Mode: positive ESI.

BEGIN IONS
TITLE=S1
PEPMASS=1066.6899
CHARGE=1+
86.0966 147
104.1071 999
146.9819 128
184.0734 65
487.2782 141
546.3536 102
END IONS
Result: Small ions: 104.1071 C5H14NO+, 86.0966 C5H12N+. Elutes at 413 s.

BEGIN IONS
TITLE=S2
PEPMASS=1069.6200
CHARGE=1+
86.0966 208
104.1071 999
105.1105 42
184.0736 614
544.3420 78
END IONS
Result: Small ions: 104.1071 C5H14NO+, 86.0966 C5H12N+. Elutes at 359 s.

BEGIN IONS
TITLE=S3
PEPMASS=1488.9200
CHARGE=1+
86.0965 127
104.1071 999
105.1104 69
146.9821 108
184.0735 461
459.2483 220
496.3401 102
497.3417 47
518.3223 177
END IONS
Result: Small ions: 104.1071 C5H14NO+, 86.0965 C5H12N+. Elutes at 369 s.

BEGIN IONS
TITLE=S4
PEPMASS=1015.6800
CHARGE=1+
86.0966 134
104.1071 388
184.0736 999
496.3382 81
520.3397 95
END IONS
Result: Small ions: 104.1071 C5H14NO+, 86.0966 C5H12N+. Elutes at 361 s.

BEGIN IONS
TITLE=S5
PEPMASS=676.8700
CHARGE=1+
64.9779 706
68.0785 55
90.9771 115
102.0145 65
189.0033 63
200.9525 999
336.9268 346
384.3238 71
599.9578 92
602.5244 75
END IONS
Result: Likely inorganic or metal-containing ion. Estimated probability 0.80. Elutes at 710 s.

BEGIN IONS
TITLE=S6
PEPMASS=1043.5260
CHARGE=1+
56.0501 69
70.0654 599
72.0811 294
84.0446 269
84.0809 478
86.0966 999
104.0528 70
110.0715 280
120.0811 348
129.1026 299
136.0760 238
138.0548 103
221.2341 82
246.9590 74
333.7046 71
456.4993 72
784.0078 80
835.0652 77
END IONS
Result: Small ions: 138.0548 C7H8NO2+, 136.0760 C8H10NO+, 120.0811 C8H10N+, 110.0715 C5H8N3+, 86.0966 C5H12N+, 84.0809 C5H10N+, 84.0446 C4H6NO+, 72.0811 C4H10N+, 70.0654 C4H8N+, 56.0501 C3H6N+. Elutes at 320 s.

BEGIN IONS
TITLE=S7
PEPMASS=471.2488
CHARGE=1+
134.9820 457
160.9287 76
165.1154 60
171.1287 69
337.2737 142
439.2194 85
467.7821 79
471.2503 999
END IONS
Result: Ion C22H41NaO7P+, likely [M+Na]+ of C22H41O7P; structure open. Likely class: Glycerophospholipids. This scan alone may not settle the call. Estimated probability 0.90. Elutes at 519 s.
Peaks: 471.2503 precursor; 337.2737 C21H37O3+; 134.9820 CH5NaO4P+
Candidates for C22H41O7P [M+Na]+, with the chance of each: CCCCCC=CCC=CCCCCCCCC(=O)OCC(O)COP(=O)(O)OC, p=37%; CCCCCC=CCC=CCCCCCCCC(=O)OC(CO)COP(=O)(O)OC (in silico), p=4%; none of these, p=59%

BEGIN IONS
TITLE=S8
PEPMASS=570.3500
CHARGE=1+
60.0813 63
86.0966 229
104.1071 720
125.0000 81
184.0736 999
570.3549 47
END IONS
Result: Small ions: 104.1071 C5H14NO+, 86.0966 C5H12N+, 60.0813 C3H10N+. Elutes at 376 s.

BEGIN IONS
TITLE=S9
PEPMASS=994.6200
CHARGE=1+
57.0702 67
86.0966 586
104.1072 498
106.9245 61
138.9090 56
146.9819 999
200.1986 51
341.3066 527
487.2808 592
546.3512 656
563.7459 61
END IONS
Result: Small ions: 104.1072 C5H14NO+, 86.0966 C5H12N+, 57.0702 C4H9+. Elutes at 404 s.

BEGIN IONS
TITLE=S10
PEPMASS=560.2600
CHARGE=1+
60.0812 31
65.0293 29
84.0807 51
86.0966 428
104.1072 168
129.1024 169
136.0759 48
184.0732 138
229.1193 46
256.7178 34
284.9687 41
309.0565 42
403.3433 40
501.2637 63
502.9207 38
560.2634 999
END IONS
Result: Small ions: 136.0759 C8H10NO+, 104.1072 C5H14NO+, 86.0966 C5H12N+, 84.0807 C5H10N+, 60.0812 C3H10N+. Elutes at 317 s.

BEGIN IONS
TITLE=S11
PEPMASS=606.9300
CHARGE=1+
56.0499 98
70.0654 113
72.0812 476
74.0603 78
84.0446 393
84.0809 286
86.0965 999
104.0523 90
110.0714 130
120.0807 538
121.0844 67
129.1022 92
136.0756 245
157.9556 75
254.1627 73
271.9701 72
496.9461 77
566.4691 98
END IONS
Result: Small ions: 136.0756 C8H10NO+, 120.0807 C8H10N+, 110.0714 C5H8N3+, 86.0965 C5H12N+, 84.0809 C5H10N+, 84.0446 C4H6NO+, 74.0603 C3H8NO+, 72.0812 C4H10N+, 70.0654 C4H8N+, 56.0499 C3H6N+. Elutes at 325 s.

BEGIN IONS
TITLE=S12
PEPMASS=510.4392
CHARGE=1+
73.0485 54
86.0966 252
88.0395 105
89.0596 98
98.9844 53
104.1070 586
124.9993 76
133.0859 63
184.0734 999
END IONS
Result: Small ions: 133.0859 C6H13O3+, 104.1070 C5H14NO+, 89.0596 C4H9O2+, 88.0395 C3H6NO2+, 86.0966 C5H12N+. Ranked ion formulas (unconfirmed): C31H57N3NaO+ (score 0.43, explains 71%). Elutes at 438 s.

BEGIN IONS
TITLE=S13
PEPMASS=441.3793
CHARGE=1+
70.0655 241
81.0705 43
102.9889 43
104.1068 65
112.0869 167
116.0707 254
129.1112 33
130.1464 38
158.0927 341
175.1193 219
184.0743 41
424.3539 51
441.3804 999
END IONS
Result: [M+H]+ of C24H48N4O3; a weak lead is CCCCCCCCCCCCCCCCCC(=O)NC(CCCN=C(N)N)C(=O)O or something close to it. Estimated probability 0.68. Elutes at 392 s.
Peaks: 441.3804 precursor; 424.3539 C24H46N3O3+ loss of NH3; 175.1193 C6H15N4O2+; 158.0927 C6H12N3O2+; 116.0707 C5H10NO2+; 112.0869 C5H10N3+; 104.1068 C5H14NO+; 81.0705 C6H9+; 70.0655 C4H8N+
Candidates for C24H48N4O3 [M+H]+, with the chance of each: CCCCCCCCCCCCCCCCCC(=O)NC(CCCN=C(N)N)C(=O)O, p=26%; none of these, p=74%

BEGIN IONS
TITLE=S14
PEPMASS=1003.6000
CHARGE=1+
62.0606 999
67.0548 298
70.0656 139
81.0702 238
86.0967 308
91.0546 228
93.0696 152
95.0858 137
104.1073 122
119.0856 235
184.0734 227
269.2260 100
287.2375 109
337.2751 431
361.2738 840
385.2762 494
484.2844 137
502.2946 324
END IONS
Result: Small ions: 119.0856 C9H11+, 104.1073 C5H14NO+, 95.0858 C7H11+, 93.0696 C7H9+, 91.0546 C7H7+, 86.0967 C5H12N+, 81.0702 C6H9+, 70.0656 C4H8N+, 67.0548 C5H7+, 62.0606 C2H8NO+. Elutes at 359 s.

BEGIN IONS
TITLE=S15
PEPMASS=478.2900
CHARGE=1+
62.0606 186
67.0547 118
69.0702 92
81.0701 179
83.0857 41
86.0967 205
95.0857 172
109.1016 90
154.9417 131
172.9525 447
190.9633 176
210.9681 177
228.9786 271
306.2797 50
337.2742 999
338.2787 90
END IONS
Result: Small ions: 109.1016 C8H13+, 95.0857 C7H11+, 86.0967 C5H12N+, 81.0701 C6H9+, 69.0702 C5H9+, 67.0547 C5H7+, 62.0606 C2H8NO+. Elutes at 408 s.

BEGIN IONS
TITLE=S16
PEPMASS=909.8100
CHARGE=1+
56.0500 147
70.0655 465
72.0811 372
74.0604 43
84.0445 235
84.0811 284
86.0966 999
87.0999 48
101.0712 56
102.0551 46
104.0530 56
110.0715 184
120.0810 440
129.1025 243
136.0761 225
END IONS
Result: Small ions: 136.0761 C8H10NO+, 120.0810 C8H10N+, 110.0715 C5H8N3+, 101.0712 C4H9N2O+, 86.0966 C5H12N+, 84.0811 C5H10N+, 84.0445 C4H6NO+, 72.0811 C4H10N+, 70.0655 C4H8N+, 56.0500 C3H6N+. Elutes at 318 s.

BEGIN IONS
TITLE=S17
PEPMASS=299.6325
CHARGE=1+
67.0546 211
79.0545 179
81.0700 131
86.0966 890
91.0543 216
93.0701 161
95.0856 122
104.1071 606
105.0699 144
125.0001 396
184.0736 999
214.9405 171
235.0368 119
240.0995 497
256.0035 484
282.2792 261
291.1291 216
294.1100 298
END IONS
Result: Small ions: 95.0856 C7H11+, 93.0701 C7H9+, 91.0543 C7H7+, 86.0966 C5H12N+, 81.0700 C6H9+, 79.0545 C6H7+, 67.0546 C5H7+. Elutes at 354 s.

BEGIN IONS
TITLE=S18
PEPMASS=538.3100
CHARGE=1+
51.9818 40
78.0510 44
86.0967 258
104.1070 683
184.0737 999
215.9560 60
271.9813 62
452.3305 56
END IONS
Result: Small ions: 104.1070 C5H14NO+, 86.0967 C5H12N+. Elutes at 418 s.

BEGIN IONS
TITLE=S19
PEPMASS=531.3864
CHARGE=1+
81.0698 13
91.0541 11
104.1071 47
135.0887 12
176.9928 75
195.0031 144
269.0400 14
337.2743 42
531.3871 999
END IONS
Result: The ion is C27H56NaO8+. Another ion of the same compound would help confirm this. Elutes at 435 s.

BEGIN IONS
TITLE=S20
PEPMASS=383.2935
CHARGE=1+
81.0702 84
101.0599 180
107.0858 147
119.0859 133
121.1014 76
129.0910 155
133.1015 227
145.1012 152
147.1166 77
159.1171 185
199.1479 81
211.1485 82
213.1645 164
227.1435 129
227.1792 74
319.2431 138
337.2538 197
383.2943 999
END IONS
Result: Ion C26H39O2+, likely [M+H-2H2O]+ of C26H42O4; structure open. Likely class: Steroids and steroid derivatives. Estimated probability 0.85. Elutes at 366 s.
Peaks: 383.2943 precursor; 337.2538 C24H33O+ loss of C2H6O; 319.2431 C24H31+ loss of C2H8O2; 227.1792 C17H23+; 227.1435 C16H19O+; 213.1645 C16H21+; 211.1485 C16H19+; 199.1479 C15H19+; 159.1171 C12H15+; 147.1166 C11H15+; 145.1012 C11H13+; 133.1015 C10H13+; 121.1014 C9H13+; 119.0859 C9H11+; 107.0858 C8H11+; 101.0599 C5H9O2+; 81.0702 C6H9+
Candidates for C26H42O4 [M+H-2H2O]+, with the chance of each: CCOC(=O)CCC(C)C1CCC2C3C(O)CC4=CC(O)CCC4(C)C3CCC12C (in silico), p=15%; none of these, p=85%

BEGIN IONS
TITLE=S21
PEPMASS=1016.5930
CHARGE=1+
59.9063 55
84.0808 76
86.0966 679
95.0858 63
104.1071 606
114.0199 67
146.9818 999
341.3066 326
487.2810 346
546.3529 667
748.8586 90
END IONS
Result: Small ions: 104.1071 C5H14NO+, 95.0858 C7H11+, 86.0966 C5H12N+, 84.0808 C5H10N+. Elutes at 400 s.

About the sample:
Source: Mus musculus
Instrument: Q Exactive
Preparation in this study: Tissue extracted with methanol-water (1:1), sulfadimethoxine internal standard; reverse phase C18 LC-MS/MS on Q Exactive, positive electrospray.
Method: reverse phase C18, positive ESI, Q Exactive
Extract: methanol-water (1:1)
Data set: ABX 3D Mouse Plates 1-16
